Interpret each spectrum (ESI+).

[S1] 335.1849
74.097;1000  335.184;378[C19H27O5+ (precursor)]  147.080;309[C10H11O+]  107.086;277[C8H11+]  159.117;239
93.070;230[C7H9+]  121.101;208  109.102;201[C8H13+]  81.070;199[C6H9+]  119.086;194[C9H11+]
95.086;186[C7H11+]  271.169;181[C18H23O2+ (CH2O2 + H2O lost)]  229.159;174[C16H21O+]  105.070;169[C8H9+]  149.096;158[C10H13O+]
133.102;153  277.189;150  253.159;145[C18H21O+ (CH6O4 lost)]  85.065;144[C5H9O+]  167.107;142[C10H15O2+]
131.086;135  121.065;134[C8H9O+]
Composition C19H27O5+; not identified further. Observed at 3.8 min.

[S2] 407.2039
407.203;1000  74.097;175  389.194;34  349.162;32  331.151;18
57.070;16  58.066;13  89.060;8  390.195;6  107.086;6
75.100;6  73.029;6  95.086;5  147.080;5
Ion formula probably C20H32NaO7+. A better scan would help confirm this. Observed at 3.7 min.

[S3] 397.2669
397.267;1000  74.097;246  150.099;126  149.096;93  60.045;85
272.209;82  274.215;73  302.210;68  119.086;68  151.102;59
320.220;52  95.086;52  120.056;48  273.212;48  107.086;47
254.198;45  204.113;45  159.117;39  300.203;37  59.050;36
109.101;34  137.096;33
Fragments with one fitting formula: 149.096 C10H13O+, 137.096 C9H13O+, 120.056 C6H6N3+, 119.086 C9H11+, 109.101 C8H13+, 107.086 C8H11+, 95.086 C7H11+, 74.097 C4H12N+. Formula: undetermined. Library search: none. Observed at 3.8 min.

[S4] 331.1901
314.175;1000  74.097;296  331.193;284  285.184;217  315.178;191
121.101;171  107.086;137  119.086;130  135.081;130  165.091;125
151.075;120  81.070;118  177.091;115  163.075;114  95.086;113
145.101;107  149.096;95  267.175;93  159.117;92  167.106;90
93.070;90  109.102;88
Composition C20H27O4+; not identified further. Observed at 3.7 min.

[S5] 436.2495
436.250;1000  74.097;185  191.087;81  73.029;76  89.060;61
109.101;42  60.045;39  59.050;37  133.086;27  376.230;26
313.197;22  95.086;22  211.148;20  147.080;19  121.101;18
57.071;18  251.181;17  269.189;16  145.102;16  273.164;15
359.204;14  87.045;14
Losses from the precursor: C2H4O2 to 376.230. Fragments with one fitting formula: 147.080 C10H11O+, 109.101 C8H13+, 95.086 C7H11+, 89.060 C4H9O2+, 87.045 C4H7O2+, 74.097 C4H12N+. Commonly read as 89.060 (polyethylene glycol unit), though other structures fit. Formula: undetermined. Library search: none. Observed at 3.8 min.

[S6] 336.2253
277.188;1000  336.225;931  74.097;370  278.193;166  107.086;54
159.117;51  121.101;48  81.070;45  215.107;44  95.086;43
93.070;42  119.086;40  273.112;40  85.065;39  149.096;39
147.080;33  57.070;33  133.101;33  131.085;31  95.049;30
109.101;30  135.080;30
Fragments with one fitting formula: 107.086 C8H11+, 74.097 C4H12N+. Formula: undetermined. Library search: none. Observed at 3.8 min.

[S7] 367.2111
74.097;1000  147.080;460[C10H11O+]  229.158;226[C16H21O+]  275.164;206[C17H23O3+ (C3H8O3 lost)]  107.049;204[C7H7O+]
249.148;182[C15H21O3+]  109.101;168[C8H13+]  159.117;162  189.091;126[C12H13O2+]  121.101;119
159.080;114[C11H11O+]  95.086;107[C7H11+]  291.159;98[C17H23O4+ (C3H8O2 lost)]  133.065;97[C9H9O+]  57.071;90[C4H9+]
121.065;81[C8H9O+]  59.050;76[C3H7O+]  107.086;74[C8H11+]  285.186;72[C19H25O2+ (CH6O4 lost)]  81.034;72[C5H5O+]
93.070;70[C7H9+]  203.143;70[C14H19O+]
Likely formula C20H30O6 ([M+H]+, ion C20H31O6+). Observed at 3.7 min.

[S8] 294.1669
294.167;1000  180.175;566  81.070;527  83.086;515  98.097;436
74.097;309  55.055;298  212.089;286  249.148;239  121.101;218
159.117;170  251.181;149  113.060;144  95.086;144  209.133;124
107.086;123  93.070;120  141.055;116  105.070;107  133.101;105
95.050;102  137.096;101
Fragments with one fitting formula: 141.055 C7H9O3+, 137.096 C9H13O+, 113.060 C6H9O2+, 107.086 C8H11+, 98.097 C6H12N+, 95.086 C7H11+, 95.050 C6H7O+, 93.070 C7H9+, 83.086 C6H11+, 81.070 C6H9+, 74.097 C4H12N+. Formula: undetermined. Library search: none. Observed at 3.8 min.

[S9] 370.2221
74.097;1000  147.080;342[C10H11O+]  229.159;173[C16H21O+]  107.049;169[C7H7O+]  275.164;141[C17H23O3+ (C2H9NO3 lost)]
189.091;110[C12H13O2+]  57.071;102[C4H9+]  109.101;94[C8H13+]  89.060;79[C4H9O2+]  133.065;74[C9H9O+]
159.080;70[C11H11O+]  91.058;64  73.047;51  253.158;47  95.086;47[C7H11+]
121.065;42[C8H9O+]  173.095;40[C12H13O+]  75.100;40  81.070;39  201.091;38
132.102;38  285.010;38
Ion formula probably C19H32NO6+. Observed at 3.7 min.

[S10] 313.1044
313.104;1000[C16H18NaO5+ (precursor)]  74.097;559  233.117;182[C14H17O3+ (C2HNaO2 lost)]  187.112;136[C13H15O+]  107.086;124[C8H11+]
145.101;99  147.081;70[C10H11O+]  159.080;65[C11H11O+]  133.101;62  119.086;57[C9H11+]
269.190;55  131.085;52  95.086;51[C7H11+]  196.169;49  147.117;48
215.107;48[C14H15O2+ (C2H3NaO3 lost)]  57.071;48[C4H9+]  81.071;47[C6H9+]  251.180;47  133.065;47[C9H9O+]
185.115;44  157.101;44[C12H13+]
Composition C16H18NaO5+; not identified further. Another ion of the same compound would help confirm this. Observed at 3.5 min.

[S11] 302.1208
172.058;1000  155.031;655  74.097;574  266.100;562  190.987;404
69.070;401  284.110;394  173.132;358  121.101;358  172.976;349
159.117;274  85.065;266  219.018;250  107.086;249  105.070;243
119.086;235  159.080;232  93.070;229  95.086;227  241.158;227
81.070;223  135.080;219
Losses from the precursor: H2O to 284.110, 2 H2O to 266.100. Tentative formulas, best first: C11H21NNaO7+, score 0.66. The first would be C11H21NO7 as [M+Na]+. Assuming C11H21NNaO7+: assigned ions: 284.110 C11H19NNaO6+, 172.058 C5H11NNaO4+, 159.080 C11H11O+, 155.031 C5H8NaO4+, 135.080 C9H11O+, 119.086 C9H11+, 107.086 C8H11+, 105.070 C8H9+, 95.086 C7H11+, 93.070 C7H9+, 85.065 C5H9O+, 81.070 C6H9+, 74.097 C4H12N+, 69.070 C5H9+. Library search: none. Observed at 3.7 min.

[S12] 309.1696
74.097;1000  245.153;297  250.141;260  121.101;198  107.086;160[C8H11+]
227.143;157[C16H19O+ (CH6O4 lost)]  199.148;130[C15H19+]  175.112;126[C12H15O+]  245.117;126[C15H17O3+ (C2H8O2 lost)]  217.123;122[C14H17O2+ (C3H8O3 lost)]
95.086;116[C7H11+]  145.101;114  93.070;112[C7H9+]  119.086;110[C9H11+]  81.070;109[C6H9+]
159.117;108  59.050;107[C3H7O+]  99.044;105[C5H7O2+]  147.117;104  217.159;100[C15H21O+ (C2H4O4 lost)]
199.112;93[C14H15O+]  57.071;88[C4H9+]
Likely formula C17H24O5 ([M+H]+, ion C17H25O5+). Observed at 3.7 min.

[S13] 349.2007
74.097;1000  253.159;572[C18H21O+ (C2H8O4 lost)]  285.185;503[C19H25O2+ (CH2O2 + H2O lost)]  159.117;497  121.101;463
249.148;438[C15H21O3+]  324.102;406  349.200;354[C20H29O5+ (precursor)]  299.164;352[C19H23O3+ (CH6O2 lost)]  303.196;329[C19H27O3+ (CH2O2 lost)]
107.086;323[C8H11+]  331.190;323[C20H27O4+ (H2O lost)]  173.132;280[C13H17+]  119.086;276[C9H11+]  95.086;274[C7H11+]
93.070;264[C7H9+]  135.081;263[C9H11O+]  145.101;263  149.096;260[C10H13O+]  211.148;259[C16H19+]
81.070;255[C6H9+]  133.101;252
Likely formula C20H28O5 ([M+H]+, ion C20H29O5+). Observed at 3.7 min.

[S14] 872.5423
89.060;1000[C4H9O2+ from *CCOCCO]  133.086;390  87.045;208[C4H7O2+]  177.112;65[C8H17O4+ from *CCOCCOCCOCCO]  90.063;47
73.065;38  131.070;35  134.089;28  117.091;22  73.029;20
175.097;18  107.071;15  88.048;11
Likely OCCOCCOCCOCCOCCOCCOCCOCCOCCOCCOCCOCCOCCOCCOCCOCCOCCOCCOCCO (C38H78O20, [M+NH4]+). Observed at 3.6 min.
Possible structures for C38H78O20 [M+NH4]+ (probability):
- OCCOCCOCCOCCOCCOCCOCCOCCOCCOCCOCCOCCOCCOCCOCCOCCOCCOCCOCCO: 0.73
- not listed: 0.27

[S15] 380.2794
74.097;1000[C4H12N+]  380.280;777[C22H38NO4+ (precursor)]  264.159;394[C15H22NO3+]  340.175;363  149.096;260[C10H13O+]
294.170;174[C16H24NO4+ (C6H14 lost)]  60.045;130[C2H6NO+]  295.151;113  121.101;111  249.147;106
231.138;105  262.143;104  285.221;101[C20H29O+ (C2H9NO3 lost)]  57.071;97[C4H9+]  95.086;92[C7H11+]
107.086;91[C8H11+]  123.117;88[C9H15+]  109.101;84[C8H13+]  173.132;79[C13H17+]  81.070;78[C6H9+]
139.112;77[C9H15O+]  167.106;76[C10H15O2+]
Composition C22H38NO4+; not identified further. A better scan would help confirm this. Observed at 3.5 min.

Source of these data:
Source given for the study: environmental samples
Acquired on: Q Exactive HF
Preparation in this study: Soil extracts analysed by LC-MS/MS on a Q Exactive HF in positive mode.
Method: positive mode LC-MS/MS, Q Exactive HF
Setting: forest
Material: forest soil
Study: Tuebingen Forest Soil Meta-Metabolome
